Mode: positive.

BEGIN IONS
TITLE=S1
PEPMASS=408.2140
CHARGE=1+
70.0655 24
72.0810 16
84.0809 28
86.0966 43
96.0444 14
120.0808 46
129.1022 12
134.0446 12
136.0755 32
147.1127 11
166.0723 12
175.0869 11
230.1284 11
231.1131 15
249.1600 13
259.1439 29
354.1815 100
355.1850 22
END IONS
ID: Neutral losses: 3 H2O to 354.1815. By mass alone: 147.1127 C6H15N2O2+, 86.0966 C5H12N+, 84.0809 C5H10N+, 72.0810 C4H10N+, 70.0655 C4H8N+. Elutes at 0.7 min.

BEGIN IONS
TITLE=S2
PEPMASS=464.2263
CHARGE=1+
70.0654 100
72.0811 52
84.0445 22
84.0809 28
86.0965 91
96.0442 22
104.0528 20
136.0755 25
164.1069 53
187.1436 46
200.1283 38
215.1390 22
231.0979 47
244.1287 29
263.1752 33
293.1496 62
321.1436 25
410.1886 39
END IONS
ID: By mass alone: 86.0965 C5H12N+, 84.0809 C5H10N+, 84.0445 C4H6NO+, 72.0811 C4H10N+, 70.0654 C4H8N+. Elutes at 0.8 min.

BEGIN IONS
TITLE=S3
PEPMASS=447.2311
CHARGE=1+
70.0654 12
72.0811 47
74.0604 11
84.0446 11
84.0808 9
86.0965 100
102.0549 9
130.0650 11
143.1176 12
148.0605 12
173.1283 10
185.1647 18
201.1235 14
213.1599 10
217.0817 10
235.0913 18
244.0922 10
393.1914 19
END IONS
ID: By mass alone: 130.0650 C9H8N+, 102.0549 C4H8NO2+, 86.0965 C5H12N+, 84.0808 C5H10N+, 84.0446 C4H6NO+, 74.0604 C3H8NO+, 72.0811 C4H10N+, 70.0654 C4H8N+. Elutes at 0.9 min.

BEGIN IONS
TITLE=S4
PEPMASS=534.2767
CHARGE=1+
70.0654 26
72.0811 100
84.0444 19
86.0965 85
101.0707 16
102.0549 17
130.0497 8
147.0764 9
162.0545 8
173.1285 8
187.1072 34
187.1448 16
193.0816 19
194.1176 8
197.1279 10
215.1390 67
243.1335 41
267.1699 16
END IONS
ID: By mass alone: 130.0497 C5H8NO3+, 102.0549 C4H8NO2+, 101.0707 C4H9N2O+, 86.0965 C5H12N+, 84.0444 C4H6NO+, 72.0811 C4H10N+, 70.0654 C4H8N+. Elutes at 1.0 min.

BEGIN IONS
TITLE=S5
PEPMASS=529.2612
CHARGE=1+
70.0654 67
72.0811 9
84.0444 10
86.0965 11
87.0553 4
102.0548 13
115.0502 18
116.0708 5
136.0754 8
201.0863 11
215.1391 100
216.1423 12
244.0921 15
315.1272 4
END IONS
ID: Ion formula probably C22H37N6O9+. This scan alone may not settle the call. Elutes at 1.1 min.
Annotated peaks: 244.0921 = C9H14N3O5+ | 215.1391 = C10H19N2O3+ | 201.0863 = C8H13N2O4+ | 136.0754 = C8H10NO+ | 116.0708 = C5H10NO2+ | 115.0502 = C4H7N2O2+ | 102.0548 = C4H8NO2+ | 87.0553 = C3H7N2O+ | 86.0965 = C5H12N+ | 84.0444 = C4H6NO+ | 72.0811 = C4H10N+ | 70.0654 = C4H8N+

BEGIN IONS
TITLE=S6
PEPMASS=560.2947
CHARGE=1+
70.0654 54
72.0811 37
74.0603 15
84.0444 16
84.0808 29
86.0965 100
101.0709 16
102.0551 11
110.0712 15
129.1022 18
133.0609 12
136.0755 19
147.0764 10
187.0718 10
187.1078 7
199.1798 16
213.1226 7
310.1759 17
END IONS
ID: By mass alone: 147.0764 C5H11N2O3+, 102.0551 C4H8NO2+, 101.0709 C4H9N2O+, 86.0965 C5H12N+, 84.0808 C5H10N+, 84.0444 C4H6NO+, 74.0603 C3H8NO+, 72.0811 C4H10N+, 70.0654 C4H8N+. Elutes at 1.4 min.

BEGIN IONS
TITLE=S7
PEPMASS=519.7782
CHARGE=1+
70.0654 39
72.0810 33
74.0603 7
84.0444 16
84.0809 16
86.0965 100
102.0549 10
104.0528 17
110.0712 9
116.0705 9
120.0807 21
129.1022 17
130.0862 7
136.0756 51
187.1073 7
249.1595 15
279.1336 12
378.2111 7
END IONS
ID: By mass alone: 116.0705 C5H10NO2+, 102.0549 C4H8NO2+, 86.0965 C5H12N+, 84.0809 C5H10N+, 84.0444 C4H6NO+, 74.0603 C3H8NO+, 72.0810 C4H10N+, 70.0654 C4H8N+. Elutes at 1.9 min.

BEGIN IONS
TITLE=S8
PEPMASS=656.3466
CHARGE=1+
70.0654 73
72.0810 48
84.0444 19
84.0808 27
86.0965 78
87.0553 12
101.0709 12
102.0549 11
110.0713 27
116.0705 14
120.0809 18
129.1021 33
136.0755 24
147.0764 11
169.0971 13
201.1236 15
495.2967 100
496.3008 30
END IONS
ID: Ion formula probably C26H54N7O8S2+. Another ion of the same compound would help confirm this. Elutes at 2.0 min.
Annotated peaks: 201.1236 = C9H17N2O3+ | 169.0971 = C8H13N2O2+ | 147.0764 = C5H11N2O3+ | 136.0755 = C8H10NO+ | 116.0705 = C5H10NO2+ | 110.0713 = C5H8N3+ | 102.0549 = C4H8NO2+ | 101.0709 = C4H9N2O+ | 87.0553 = C3H7N2O+ | 86.0965 = C5H12N+ | 84.0808 = C5H10N+ | 84.0444 = C4H6NO+ | 72.0810 = C4H10N+ | 70.0654 = C4H8N+

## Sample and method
Sample origin: Mus musculus
Mass spectrometer: Q Exactive
Sample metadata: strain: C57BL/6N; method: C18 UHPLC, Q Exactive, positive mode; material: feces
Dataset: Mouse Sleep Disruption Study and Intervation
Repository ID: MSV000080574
